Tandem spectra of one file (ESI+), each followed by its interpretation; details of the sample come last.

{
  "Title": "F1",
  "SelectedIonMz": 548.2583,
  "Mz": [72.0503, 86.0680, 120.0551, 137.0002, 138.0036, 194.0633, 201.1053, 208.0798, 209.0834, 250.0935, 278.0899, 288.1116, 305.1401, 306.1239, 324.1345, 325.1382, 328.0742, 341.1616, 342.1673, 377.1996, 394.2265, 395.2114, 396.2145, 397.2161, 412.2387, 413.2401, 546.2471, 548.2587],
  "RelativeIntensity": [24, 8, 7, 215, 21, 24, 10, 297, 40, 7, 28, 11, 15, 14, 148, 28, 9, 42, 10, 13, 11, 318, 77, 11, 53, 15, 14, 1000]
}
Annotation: Formula candidates: C22H48NO8P2S+ 0.11. RT = 3.0 min

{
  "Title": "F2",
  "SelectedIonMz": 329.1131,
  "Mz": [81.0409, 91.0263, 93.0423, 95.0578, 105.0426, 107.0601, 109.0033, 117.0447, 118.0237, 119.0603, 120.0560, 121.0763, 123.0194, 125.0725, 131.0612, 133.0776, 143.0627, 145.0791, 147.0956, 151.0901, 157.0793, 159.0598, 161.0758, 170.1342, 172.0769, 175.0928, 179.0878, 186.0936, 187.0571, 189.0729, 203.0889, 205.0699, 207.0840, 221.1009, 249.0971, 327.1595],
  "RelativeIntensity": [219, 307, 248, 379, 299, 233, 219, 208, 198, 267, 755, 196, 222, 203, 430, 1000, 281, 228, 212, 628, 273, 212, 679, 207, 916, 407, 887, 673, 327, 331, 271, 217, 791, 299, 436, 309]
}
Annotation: Low-mass fragments fit 121.0763 C7H9N2+, 119.0603 C7H7N2+, 117.0447 C7H5N2+, 107.0601 C6H7N2+. RT = 3.3 min

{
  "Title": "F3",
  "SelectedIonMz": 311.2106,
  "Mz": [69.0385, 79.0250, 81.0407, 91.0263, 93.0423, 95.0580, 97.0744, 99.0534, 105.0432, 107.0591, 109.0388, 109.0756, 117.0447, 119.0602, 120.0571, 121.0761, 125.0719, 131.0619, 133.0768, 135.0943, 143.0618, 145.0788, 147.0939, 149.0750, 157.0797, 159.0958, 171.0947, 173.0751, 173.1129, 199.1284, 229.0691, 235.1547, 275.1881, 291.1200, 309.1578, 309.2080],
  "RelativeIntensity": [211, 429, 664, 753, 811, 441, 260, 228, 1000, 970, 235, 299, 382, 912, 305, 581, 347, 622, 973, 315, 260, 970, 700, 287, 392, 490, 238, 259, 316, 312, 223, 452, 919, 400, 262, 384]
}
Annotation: Precursor loses 2 H2O to 275.1881. Low-mass fragments fit 121.0761 C7H9N2+, 119.0602 C7H7N2+, 117.0447 C7H5N2+, 109.0756 C6H9N2+, 109.0388 C5H5N2O+. RT = 3.2 min

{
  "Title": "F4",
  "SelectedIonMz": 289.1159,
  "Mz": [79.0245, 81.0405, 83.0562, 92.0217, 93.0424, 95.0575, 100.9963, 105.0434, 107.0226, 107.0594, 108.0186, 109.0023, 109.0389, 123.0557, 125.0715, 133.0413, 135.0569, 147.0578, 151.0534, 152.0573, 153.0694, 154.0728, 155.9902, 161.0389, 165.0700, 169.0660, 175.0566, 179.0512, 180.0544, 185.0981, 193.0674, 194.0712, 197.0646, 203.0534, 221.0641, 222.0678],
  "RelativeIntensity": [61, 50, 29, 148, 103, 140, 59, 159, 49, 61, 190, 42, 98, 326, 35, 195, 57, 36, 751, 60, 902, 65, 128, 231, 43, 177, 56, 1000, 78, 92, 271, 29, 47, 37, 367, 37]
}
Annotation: Low-mass fragments fit 123.0557 C6H7N2O+, 109.0389 C5H5N2O+, 108.0186 C4H2N3O+. RT = 2.8 min

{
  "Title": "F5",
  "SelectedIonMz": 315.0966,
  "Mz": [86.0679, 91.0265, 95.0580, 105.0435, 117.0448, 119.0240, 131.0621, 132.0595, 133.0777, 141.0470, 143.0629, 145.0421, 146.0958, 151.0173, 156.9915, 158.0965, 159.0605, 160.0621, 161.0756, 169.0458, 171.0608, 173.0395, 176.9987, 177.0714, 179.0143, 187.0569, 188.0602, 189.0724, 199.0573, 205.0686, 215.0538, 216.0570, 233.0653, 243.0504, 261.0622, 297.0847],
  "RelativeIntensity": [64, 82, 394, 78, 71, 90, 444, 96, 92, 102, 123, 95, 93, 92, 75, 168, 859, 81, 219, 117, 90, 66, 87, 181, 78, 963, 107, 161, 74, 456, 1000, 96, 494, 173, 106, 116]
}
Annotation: Precursor loses H2O to 297.0847. Low-mass fragments fit 158.0965 C11H12N+, 146.0958 C10H12N+, 117.0448 C7H5N2+. RT = 2.9 min

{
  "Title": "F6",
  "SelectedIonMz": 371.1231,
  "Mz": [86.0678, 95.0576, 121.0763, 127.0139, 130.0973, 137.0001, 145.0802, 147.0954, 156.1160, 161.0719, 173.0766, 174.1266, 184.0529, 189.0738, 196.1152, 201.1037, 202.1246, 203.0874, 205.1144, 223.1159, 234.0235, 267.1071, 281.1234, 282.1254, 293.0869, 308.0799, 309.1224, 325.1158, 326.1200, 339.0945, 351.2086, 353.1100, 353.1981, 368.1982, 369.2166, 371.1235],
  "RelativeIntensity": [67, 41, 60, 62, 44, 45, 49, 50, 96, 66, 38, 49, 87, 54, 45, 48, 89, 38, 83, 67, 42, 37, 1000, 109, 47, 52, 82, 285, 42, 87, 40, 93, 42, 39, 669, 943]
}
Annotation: Precursor loses CH2O2 to 325.1158. Low-mass fragments fit 121.0763 C7H9N2+. RT = 3.2 min

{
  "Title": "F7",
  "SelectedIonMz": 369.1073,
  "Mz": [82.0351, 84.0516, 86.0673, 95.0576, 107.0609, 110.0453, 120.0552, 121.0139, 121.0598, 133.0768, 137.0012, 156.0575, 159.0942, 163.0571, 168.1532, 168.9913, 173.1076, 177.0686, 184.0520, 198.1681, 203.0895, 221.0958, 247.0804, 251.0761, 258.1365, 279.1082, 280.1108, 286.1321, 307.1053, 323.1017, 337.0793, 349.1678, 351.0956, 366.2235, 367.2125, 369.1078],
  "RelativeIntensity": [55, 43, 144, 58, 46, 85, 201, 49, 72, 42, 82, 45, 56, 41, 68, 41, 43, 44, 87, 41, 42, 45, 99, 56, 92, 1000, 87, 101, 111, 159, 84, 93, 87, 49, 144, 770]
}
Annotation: Precursor loses CH2O2 to 323.1017. Low-mass fragments fit 120.0552 C6H6N3+. RT = 3.0 min

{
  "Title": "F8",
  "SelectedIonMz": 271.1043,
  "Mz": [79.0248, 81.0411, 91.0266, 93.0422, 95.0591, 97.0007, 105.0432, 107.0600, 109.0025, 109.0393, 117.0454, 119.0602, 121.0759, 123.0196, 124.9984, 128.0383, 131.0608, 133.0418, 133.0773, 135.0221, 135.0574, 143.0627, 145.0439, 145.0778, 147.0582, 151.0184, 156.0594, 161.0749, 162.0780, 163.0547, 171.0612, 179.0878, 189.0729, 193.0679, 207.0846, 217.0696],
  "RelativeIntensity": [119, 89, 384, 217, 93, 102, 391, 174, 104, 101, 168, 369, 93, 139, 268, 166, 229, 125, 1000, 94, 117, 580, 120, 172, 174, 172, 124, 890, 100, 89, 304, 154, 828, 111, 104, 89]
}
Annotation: Low-mass fragments fit 131.0608 C8H7N2+, 121.0759 C7H9N2+, 119.0602 C7H7N2+, 109.0393 C5H5N2O+, 107.0600 C6H7N2+. RT = 3.1 min

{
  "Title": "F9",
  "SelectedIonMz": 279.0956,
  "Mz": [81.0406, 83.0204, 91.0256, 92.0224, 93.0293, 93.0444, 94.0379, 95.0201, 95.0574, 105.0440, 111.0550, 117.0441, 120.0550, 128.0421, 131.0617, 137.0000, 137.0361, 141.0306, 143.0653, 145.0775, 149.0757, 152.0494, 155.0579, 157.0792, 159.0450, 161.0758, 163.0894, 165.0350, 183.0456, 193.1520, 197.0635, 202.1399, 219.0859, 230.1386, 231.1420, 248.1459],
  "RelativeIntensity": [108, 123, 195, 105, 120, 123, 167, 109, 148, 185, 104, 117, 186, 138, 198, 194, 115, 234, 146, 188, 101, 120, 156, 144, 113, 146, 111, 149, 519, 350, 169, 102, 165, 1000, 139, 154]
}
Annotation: Low-mass fragments fit 120.0550 C6H6N3+, 117.0441 C7H5N2+, 111.0550 C5H7N2O+, 105.0440 C6H5N2+, 93.0444 C5H5N2+. RT = 3.0 min

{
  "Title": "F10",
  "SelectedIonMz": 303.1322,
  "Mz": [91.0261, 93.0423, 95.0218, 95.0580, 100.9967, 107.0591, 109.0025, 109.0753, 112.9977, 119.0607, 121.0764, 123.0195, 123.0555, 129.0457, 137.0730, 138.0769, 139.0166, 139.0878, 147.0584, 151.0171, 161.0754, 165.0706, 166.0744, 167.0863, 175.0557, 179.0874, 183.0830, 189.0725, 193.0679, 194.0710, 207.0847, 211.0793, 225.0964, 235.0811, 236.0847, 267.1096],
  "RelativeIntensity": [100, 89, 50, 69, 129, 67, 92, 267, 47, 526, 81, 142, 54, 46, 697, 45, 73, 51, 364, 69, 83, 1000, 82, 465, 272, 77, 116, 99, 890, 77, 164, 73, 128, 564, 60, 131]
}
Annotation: Precursor loses 2 H2O to 267.1096. Low-mass fragments fit 123.0555 C6H7N2O+, 121.0764 C7H9N2+, 119.0607 C7H7N2+, 109.0753 C6H9N2+. RT = 3.1 min

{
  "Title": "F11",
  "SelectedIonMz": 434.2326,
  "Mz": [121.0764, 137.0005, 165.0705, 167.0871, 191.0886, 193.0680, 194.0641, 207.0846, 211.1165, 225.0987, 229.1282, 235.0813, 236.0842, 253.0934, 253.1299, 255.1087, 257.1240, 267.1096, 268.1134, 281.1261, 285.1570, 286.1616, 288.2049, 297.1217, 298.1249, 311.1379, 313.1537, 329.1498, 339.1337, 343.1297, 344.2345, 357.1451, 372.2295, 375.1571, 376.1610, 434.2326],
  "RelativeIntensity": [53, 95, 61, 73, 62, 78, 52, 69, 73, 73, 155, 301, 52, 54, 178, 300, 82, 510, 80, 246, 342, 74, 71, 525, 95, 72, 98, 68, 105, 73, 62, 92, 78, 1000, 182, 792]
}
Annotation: Precursor loses C3H9N to 375.1571. Low-mass fragments fit 121.0764 C7H9N2+. RT = 2.8 min

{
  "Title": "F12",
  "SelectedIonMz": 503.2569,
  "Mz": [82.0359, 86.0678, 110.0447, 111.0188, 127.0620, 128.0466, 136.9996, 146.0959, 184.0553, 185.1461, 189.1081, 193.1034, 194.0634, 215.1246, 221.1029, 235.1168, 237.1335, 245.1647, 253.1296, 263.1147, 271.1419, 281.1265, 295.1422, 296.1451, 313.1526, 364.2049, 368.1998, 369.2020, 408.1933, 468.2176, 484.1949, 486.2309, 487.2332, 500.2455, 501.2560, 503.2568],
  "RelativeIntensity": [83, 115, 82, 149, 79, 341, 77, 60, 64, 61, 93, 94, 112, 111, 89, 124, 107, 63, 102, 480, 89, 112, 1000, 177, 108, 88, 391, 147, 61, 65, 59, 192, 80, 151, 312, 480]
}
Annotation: Precursor loses NH3 to 486.2309. Low-mass fragments fit 146.0959 C10H12N+, 111.0188 C4H3N2O2+. RT = 3.0 min

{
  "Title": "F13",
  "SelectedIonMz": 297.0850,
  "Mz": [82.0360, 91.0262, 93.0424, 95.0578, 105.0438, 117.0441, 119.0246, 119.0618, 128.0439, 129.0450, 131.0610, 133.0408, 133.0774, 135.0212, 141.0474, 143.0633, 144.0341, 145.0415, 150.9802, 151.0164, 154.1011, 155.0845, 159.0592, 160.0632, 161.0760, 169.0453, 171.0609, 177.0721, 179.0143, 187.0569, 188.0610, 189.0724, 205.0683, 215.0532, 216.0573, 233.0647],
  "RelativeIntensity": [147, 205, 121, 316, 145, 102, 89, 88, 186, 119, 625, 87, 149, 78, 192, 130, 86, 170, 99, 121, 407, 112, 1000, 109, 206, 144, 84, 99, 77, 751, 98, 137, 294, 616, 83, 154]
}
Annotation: Low-mass fragments fit 129.0450 C8H5N2+, 117.0441 C7H5N2+. RT = 2.9 min

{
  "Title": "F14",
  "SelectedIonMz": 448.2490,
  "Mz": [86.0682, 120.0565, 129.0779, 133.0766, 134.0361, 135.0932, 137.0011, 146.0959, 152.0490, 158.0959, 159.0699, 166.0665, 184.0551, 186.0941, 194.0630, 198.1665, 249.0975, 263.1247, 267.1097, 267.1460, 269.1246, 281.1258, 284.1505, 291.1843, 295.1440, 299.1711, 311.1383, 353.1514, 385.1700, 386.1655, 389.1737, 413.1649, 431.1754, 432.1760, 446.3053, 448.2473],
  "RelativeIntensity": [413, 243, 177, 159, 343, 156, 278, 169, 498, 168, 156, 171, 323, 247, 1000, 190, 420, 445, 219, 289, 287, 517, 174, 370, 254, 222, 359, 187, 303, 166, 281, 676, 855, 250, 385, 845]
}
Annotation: Precursor loses C3H9N to 389.1737. Low-mass fragments fit 158.0959 C11H12N+, 146.0959 C10H12N+. RT = 3.0 min

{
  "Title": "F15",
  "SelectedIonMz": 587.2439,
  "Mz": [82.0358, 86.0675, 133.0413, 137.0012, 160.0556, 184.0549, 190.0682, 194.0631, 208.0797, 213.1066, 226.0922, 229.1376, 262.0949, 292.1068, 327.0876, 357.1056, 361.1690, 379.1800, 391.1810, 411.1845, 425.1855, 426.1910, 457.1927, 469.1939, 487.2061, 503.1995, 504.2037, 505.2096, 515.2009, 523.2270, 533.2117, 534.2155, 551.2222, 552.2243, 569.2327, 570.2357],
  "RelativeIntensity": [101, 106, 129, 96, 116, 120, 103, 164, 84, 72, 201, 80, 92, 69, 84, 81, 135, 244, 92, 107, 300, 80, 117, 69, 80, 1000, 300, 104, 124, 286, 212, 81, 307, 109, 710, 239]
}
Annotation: Precursor loses H2O to 569.2327, 2 H2O to 551.2222, 3 H2O to 533.2117, CH2O2 + H2O to 523.2270. RT = 3.0 min

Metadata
Organism: Ramaria formosa
Acquired on: impact HD
Run details: material: mushroom fruiting body tissue; setting: wild collected, mushroom festival, rural; extract: methanol
Project: Mount Pisgah Mushrooms 2019 Samples
Tags: Mushrooms, Mount Pisgah
MassIVE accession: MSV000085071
